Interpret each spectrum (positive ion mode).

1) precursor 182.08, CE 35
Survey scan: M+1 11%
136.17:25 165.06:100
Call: Composition C9H12NO3+; not identified further. This scan alone may not settle the call. Retention 10.7 min.

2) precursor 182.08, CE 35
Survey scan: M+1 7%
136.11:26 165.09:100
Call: Composition C9H12NO3+; not identified further. This scan alone may not settle the call. Retention 10.7 min.

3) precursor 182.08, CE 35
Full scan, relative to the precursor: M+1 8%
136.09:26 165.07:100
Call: Composition C9H12NO3+; not identified further. Retention 11.0 min.

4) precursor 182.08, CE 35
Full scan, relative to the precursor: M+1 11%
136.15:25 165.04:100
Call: Composition C9H12NO3+; not identified further. This scan alone may not settle the call. Retention 10.8 min.

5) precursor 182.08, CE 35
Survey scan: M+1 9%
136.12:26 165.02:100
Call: Composition C9H12NO3+; not identified further. This scan alone may not settle the call. Retention 10.7 min.

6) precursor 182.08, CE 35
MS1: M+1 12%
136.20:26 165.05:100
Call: Composition C9H12NO3+; not identified further. This scan alone may not settle the call. Retention 11.2 min.

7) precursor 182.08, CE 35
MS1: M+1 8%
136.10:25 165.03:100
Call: Composition C9H12NO3+; not identified further. This scan alone may not settle the call. Retention 10.9 min.

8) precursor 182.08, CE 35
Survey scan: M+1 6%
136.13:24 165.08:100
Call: Tentative composition C9H12NO3+. Retention 11.0 min.

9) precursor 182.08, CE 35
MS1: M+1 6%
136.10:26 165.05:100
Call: Composition C9H12NO3+; not identified further. This scan alone may not settle the call. Retention 10.6 min.

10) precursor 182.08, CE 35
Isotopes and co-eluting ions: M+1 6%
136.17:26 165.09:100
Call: Composition C9H12NO3+; not identified further. This scan alone may not settle the call. Retention 11.1 min.

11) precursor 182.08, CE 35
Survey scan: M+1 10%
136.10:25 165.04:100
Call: Composition C9H12NO3+; not identified further. This scan alone may not settle the call. Retention 10.8 min.

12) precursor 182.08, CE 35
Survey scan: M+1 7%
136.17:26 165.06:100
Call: Composition C9H12NO3+; not identified further. This scan alone may not settle the call. Retention 11.1 min.

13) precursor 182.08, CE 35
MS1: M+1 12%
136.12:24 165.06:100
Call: Composition C9H12NO3+; not identified further. This scan alone may not settle the call. Retention 10.9 min.

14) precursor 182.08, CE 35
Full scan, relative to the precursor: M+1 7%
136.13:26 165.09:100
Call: Composition C9H12NO3+; not identified further. This scan alone may not settle the call. Retention 11.1 min.

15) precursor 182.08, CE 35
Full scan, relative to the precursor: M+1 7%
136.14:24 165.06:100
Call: Composition C9H12NO3+; not identified further. This scan alone may not settle the call. Retention 11.1 min.

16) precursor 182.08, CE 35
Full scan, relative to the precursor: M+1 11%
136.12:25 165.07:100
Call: Tentative composition C9H12NO3+. Retention 10.8 min.

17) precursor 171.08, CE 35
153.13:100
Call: Tentative composition C7H11N2O3+. This scan alone may not settle the call. Retention 10.7 min.

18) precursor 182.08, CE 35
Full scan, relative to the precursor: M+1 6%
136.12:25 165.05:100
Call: Composition C9H12NO3+; not identified further. Retention 11.2 min.

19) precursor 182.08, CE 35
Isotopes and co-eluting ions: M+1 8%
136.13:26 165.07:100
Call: Tentative composition C9H12NO3+. Retention 11.2 min.

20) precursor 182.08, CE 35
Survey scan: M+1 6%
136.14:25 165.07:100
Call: Composition C9H12NO3+; not identified further. This scan alone may not settle the call. Retention 10.9 min.

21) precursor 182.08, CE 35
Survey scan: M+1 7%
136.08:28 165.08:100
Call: Tentatively Tyrosine, NC(Cc1ccc(O)cc1)C(=O)O (C9H11NO3, [M+H]+). This scan alone may not settle the call. Retention 11.0 min.
Structure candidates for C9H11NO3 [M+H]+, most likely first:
  Tyrosine, NC(Cc1ccc(O)cc1)C(=O)O, p=56%
  not listed, p=44%

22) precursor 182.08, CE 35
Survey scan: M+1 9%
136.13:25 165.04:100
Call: Composition C9H12NO3+; not identified further. This scan alone may not settle the call. Retention 10.8 min.

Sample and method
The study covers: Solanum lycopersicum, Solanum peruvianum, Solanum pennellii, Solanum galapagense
MS platform: LTQ-FT (Thermo Fisher Scientific)
This injection: tissue: fruit; organism: Solanum lycopersicum; cultivar: Micro-Tom
Study: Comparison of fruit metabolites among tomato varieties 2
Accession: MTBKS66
